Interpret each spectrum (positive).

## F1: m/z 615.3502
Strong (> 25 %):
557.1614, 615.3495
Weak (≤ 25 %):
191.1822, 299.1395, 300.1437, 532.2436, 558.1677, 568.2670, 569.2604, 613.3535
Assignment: Ion formula C33H52NaO9+; adduct and structure open. Another ion of the same compound would help confirm this. Eluted at 5.8 min.

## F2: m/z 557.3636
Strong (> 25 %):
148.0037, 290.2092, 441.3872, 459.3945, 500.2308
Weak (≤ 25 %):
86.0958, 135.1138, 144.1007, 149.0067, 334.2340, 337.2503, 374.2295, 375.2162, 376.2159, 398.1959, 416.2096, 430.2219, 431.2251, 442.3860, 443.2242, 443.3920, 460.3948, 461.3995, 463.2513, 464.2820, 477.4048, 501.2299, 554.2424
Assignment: Tentative composition C29H53N2O6S+. This scan alone may not settle the call. Eluted at 4.7 min.

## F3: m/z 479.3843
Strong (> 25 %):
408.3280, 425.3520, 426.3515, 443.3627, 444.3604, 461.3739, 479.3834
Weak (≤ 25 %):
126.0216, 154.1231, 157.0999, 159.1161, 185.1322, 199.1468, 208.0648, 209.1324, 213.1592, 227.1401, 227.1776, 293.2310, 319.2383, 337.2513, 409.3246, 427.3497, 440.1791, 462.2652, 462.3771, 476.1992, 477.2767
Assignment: Likely Putrescine-CA, CC(CCC(=O)NCCCCN)C1CCC2C3C(O)CC4CC(O)CCC4(C)C3CC(O)C12C or a close isomer (C28H50N2O4, [M+H]+). Class: Steroids and steroid derivatives. Eluted at 4.1 min.
Possible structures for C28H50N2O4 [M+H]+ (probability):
- Putrescine-CA, CC(CCC(=O)NCCCCN)C1CCC2C3C(O)CC4CC(O)CCC4(C)C3CC(O)C12C 0.47
- CC(CCC(=O)NCCCCN)C1CCC2C3C(O)C(O)C4CC(O)CCC4(C)C3CCC12C (in silico) 0.03
- none of these 0.50
Annotated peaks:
- 154.1231: C9H16NO+
- 157.0999: C12H13+
- 159.1161: C12H15+
- 185.1322: C14H17+
- 199.1468: C15H19+
- 209.1324: C16H17+
- 213.1592: C11H21N2O2+
- 319.2383: C19H31N2O2+
- 425.3520: C28H45N2O+ (3 H2O lost)
- 443.3627: C28H47N2O2+ (2 H2O lost)
- 461.3739: C28H49N2O3+ (H2O lost)
- 479.3834: C28H51N2O4+ precursor

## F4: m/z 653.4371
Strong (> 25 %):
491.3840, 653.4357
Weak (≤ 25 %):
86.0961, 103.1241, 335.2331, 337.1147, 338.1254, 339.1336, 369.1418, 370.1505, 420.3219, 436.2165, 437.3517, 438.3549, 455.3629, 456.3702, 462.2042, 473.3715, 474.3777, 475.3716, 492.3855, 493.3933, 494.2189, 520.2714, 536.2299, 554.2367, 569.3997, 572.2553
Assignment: Neutral losses: C6H10O5 to 491.3840, C6H12O6 to 473.3715. No confident formula. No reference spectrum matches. Eluted at 4.2 min.

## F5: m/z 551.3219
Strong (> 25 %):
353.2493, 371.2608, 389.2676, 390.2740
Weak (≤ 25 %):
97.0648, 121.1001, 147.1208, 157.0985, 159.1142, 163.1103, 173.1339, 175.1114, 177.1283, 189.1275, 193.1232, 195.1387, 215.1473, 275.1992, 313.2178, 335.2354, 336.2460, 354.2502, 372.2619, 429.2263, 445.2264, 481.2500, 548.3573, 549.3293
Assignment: Neutral losses: C6H10O5 to 389.2676. Low-mass fragments fit 97.0648 C6H9O+. No confident formula. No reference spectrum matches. Eluted at 5.0 min.

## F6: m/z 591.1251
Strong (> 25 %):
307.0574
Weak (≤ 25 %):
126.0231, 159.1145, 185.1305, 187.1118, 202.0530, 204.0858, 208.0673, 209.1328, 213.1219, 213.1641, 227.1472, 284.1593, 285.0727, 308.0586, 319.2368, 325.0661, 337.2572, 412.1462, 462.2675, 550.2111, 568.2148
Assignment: Ion formula C32H24NaO10+; adduct and structure open. This scan alone may not settle the call. Eluted at 4.1 min.
Annotated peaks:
- 285.0727: C14H14NaO5+
- 307.0574: C16H12NaO5+
- 325.0661: C16H14NaO6+

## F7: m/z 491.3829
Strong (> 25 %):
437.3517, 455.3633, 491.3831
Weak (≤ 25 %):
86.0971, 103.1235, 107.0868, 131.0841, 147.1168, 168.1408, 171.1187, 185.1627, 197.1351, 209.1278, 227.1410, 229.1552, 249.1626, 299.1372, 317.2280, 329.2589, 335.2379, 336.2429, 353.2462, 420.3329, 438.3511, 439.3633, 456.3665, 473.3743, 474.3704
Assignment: Tentative composition C29H51N2O4+. This scan alone may not settle the call. Eluted at 4.4 min.
Annotated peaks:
- 86.0971: C5H12N+
- 103.1235: C5H15N2+
- 147.1168: C11H15+
- 209.1278: C11H17N2O2+
- 249.1626: C19H21+
- 329.2589: C21H33N2O+
- 420.3329: C25H44N2O3+•
- 437.3517: C29H45N2O+ (3 H2O lost)
- 455.3633: C29H47N2O2+ (2 H2O lost)
- 473.3743: C29H49N2O3+ (H2O lost)
- 491.3831: C29H51N2O4+ precursor

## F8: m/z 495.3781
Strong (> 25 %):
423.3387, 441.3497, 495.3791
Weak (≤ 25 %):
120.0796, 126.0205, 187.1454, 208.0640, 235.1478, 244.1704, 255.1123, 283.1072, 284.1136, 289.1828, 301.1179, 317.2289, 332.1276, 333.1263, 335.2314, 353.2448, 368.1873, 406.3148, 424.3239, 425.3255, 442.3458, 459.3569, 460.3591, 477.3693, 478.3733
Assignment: Tentative composition C28H51N2O5+. Eluted at 3.7 min.

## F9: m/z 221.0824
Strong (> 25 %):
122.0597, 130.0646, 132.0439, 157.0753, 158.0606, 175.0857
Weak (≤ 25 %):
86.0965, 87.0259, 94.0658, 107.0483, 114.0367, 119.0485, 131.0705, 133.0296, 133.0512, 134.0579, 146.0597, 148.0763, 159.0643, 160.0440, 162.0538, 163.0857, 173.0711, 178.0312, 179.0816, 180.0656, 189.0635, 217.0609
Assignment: Low-mass fragments fit 157.0753 C10H9N2+, 130.0646 C9H8N+. No confident formula. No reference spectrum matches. Eluted at 0.7 min.

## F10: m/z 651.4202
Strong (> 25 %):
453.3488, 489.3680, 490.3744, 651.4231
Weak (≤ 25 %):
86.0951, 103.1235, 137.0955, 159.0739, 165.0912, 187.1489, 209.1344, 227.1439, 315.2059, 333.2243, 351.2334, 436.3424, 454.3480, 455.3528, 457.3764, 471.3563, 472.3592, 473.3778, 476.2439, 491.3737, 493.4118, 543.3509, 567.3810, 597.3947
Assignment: Neutral losses: C6H10O5 to 489.3680, C6H12O6 to 471.3563. No confident formula. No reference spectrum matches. Eluted at 4.0 min.

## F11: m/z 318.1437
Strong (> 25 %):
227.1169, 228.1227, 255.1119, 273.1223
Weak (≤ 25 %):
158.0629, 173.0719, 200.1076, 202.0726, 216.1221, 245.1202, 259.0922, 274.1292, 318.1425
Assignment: Tentative composition C16H20N3O4+. Eluted at 2.4 min.
Annotated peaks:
- 227.1169: C14H15N2O+ (C2H5NO3 lost)
- 255.1119: C15H15N2O2+ (CH5NO2 lost)
- 273.1223: C15H17N2O3+ (CH3NO lost)
- 318.1425: C16H20N3O4+ precursor

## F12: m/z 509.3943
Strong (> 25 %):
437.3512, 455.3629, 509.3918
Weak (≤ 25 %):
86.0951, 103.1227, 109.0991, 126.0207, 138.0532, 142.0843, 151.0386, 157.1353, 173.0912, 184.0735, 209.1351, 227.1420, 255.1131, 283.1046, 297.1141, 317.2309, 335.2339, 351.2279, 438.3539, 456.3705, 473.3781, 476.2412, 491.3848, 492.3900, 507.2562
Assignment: Tentative composition C29H53N2O5+. Eluted at 3.8 min.
Annotated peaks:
- 103.1227: C5H15N2+
- 151.0386: C8H7O3+
- 173.0912: C7H13N2O3+
- 184.0735: C9H12O4+•
- 227.1420: C16H19O+
- 317.2309: C17H33O5+
- 351.2279: C19H31N2O4+
- 437.3512: C29H45N2O+ (H8O4 lost)
- 455.3629: C29H47N2O2+ (3 H2O lost)
- 456.3705: C29H48N2O2+•
- 491.3848: C29H51N2O4+ (H2O lost)
- 509.3918: C29H53N2O5+ precursor

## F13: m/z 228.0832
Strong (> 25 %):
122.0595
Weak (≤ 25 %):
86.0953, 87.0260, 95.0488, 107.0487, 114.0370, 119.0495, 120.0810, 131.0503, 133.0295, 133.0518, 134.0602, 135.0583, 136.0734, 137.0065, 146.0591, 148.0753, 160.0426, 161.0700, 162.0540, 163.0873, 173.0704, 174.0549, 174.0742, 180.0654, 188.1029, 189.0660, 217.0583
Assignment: No confident formula. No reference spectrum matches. Eluted at 0.9 min.

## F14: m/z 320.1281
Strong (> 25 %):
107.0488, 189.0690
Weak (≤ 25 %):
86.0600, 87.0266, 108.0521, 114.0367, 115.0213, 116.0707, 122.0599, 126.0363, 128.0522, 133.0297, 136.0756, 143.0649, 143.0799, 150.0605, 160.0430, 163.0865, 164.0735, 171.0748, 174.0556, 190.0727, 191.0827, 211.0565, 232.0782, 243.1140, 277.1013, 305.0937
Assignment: C12H22N3O5S+; most likely C12H21N3O5S as [M+H]+. No structure assigned. This scan alone may not settle the call. Eluted at 0.6 min.
Possible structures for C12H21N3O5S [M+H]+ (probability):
- CSCCC(NC(=O)CNC(=O)C1CC(O)CN1)C(=O)O (in silico) 0.13
- none of these 0.87
Annotated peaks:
- 86.0600: C4H8NO+
- 87.0266: C4H7S+
- 107.0488: C7H7O+
- 114.0367: C5H8NS+
- 115.0213: C5H7OS+
- 126.0363: C6H8NS+
- 128.0522: C6H10NS+
- 136.0756: C8H10NO+
- 160.0430: C6H10NO2S+
- 163.0865: C9H11N2O+
- 189.0690: C7H13N2O2S+

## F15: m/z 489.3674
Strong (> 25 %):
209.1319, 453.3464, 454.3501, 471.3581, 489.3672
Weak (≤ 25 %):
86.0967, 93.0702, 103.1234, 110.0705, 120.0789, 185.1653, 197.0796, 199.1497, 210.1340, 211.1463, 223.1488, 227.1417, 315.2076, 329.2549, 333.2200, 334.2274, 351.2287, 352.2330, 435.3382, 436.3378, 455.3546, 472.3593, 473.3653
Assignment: Neutral losses: 2 H2O to 453.3464. Low-mass fragments fit 103.1234 C5H15N2+, 86.0967 C5H12N+. No confident formula. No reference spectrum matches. Eluted at 4.1 min.

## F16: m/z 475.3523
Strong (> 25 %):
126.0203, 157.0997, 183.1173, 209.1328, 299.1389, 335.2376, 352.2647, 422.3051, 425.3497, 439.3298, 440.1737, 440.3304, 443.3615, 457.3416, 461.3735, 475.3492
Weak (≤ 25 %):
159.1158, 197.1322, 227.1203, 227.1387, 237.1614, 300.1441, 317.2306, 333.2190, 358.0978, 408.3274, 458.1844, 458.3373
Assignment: Neutral losses: H2O to 457.3416, 2 H2O to 439.3298. Low-mass fragments fit 159.1158 C12H15+. No confident formula. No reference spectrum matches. Eluted at 4.1 min.

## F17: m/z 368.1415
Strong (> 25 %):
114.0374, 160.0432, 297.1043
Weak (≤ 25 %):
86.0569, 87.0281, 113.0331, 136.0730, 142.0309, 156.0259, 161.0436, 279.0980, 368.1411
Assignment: Ion formula C14H23N3NaO7+; adduct and structure open. Another ion of the same compound would help confirm this. Some main peaks are unassigned, so the spectrum may be mixed. Eluted at 2.3 min.

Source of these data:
Source: Acinonyx jubatus
Instrument: maXis
Study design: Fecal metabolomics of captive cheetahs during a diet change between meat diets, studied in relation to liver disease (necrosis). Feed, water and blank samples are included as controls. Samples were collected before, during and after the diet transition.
This injection: method: C18 positive ESI maXis; health: healthy; treatment: original diet (Special Beef); material: feces
Title: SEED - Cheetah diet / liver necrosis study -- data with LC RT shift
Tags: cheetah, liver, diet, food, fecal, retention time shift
